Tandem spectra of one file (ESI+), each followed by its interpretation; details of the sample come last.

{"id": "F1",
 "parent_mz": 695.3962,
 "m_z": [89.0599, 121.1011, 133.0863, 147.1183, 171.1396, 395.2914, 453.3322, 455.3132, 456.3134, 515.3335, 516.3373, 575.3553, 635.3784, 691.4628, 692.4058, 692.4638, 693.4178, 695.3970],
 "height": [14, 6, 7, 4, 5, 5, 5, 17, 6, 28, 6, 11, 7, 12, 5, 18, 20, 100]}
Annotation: Precursor loses C2H4O2 to 635.3784, C6H12O6 to 515.3335. Small ions: 133.0863 C6H13O3+, 121.1011 C9H13+, 89.0599 C4H9O2+. No formula scored well. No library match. Retention time: 342 s.

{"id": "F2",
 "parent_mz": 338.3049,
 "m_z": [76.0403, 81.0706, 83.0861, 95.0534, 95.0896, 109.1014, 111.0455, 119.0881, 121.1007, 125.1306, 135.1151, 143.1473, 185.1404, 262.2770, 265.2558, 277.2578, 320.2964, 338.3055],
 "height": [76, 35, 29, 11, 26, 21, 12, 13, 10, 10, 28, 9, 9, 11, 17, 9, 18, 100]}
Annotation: Composition C21H40NO2+; not identified further. Retention time: 343 s.

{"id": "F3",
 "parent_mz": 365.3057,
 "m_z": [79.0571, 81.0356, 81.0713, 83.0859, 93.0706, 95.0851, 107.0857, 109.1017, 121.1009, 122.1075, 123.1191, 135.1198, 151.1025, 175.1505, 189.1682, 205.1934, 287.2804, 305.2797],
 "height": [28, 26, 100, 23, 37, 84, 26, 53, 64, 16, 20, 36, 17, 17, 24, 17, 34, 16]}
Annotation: Composition C23H41O3+; not identified further. This scan alone may not settle the call. Retention time: 364 s.

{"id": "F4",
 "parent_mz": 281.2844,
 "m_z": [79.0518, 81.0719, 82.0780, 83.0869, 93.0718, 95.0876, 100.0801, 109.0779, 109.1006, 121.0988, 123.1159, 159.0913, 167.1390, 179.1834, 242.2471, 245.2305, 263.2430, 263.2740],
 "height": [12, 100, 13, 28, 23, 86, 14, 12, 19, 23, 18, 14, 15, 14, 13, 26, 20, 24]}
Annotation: Tentative composition C19H37O+. Some main peaks are unassigned, so the spectrum may be mixed. Retention time: 345 s.

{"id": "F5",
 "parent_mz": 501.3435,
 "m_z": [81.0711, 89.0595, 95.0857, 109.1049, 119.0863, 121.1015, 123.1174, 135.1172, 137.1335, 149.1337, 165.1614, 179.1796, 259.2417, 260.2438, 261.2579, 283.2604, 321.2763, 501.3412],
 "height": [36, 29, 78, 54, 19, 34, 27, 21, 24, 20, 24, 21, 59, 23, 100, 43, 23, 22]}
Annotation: Small ions: 149.1337 C11H17+, 137.1335 C10H17+, 135.1172 C10H15+, 123.1174 C9H15+, 121.1015 C9H13+, 119.0863 C9H11+, 95.0857 C7H11+, 89.0595 C4H9O2+. No formula scored well. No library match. Retention time: 351 s.

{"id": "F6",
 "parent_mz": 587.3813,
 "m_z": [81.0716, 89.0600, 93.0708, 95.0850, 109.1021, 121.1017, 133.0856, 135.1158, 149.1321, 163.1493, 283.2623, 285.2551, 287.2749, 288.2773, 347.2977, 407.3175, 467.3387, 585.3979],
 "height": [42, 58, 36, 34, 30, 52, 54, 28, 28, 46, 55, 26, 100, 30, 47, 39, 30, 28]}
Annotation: Precursor loses C6H12O6 to 407.3175. Small ions: 163.1493 C12H19+, 121.1017 C9H13+, 109.1021 C8H13+, 93.0708 C7H9+, 89.0600 C4H9O2+. No formula scored well. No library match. Retention time: 349 s.

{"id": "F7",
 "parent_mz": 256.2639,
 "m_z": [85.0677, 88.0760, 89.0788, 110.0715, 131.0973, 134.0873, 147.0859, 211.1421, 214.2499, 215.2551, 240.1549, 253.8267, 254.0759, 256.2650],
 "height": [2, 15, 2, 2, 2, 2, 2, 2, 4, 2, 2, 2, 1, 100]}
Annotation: Ion C16H34NO+, likely [M+H]+ of C16H33NO; structure open. Retention time: 355 s.

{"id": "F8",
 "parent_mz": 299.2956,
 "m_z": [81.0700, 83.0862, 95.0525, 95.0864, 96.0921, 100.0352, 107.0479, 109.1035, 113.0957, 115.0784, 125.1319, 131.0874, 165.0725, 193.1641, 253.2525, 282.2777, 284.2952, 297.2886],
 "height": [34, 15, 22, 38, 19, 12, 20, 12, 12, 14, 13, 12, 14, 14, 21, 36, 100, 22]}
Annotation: Tentative composition C19H39O2+. Some main peaks are unassigned, so the spectrum may be mixed. Retention time: 350 s.

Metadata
Species: Homo sapiens
Instrument: maXis
Study design: Stool or swab samples from American Gut Project participants were compared by dietary plant diversity: people eating more than 30 types of plants per week versus fewer than 10. Untargeted LC-MS data were processed with MZmine for feature-based molecular networking.
Method: maXis QTOF LC-MS
Title: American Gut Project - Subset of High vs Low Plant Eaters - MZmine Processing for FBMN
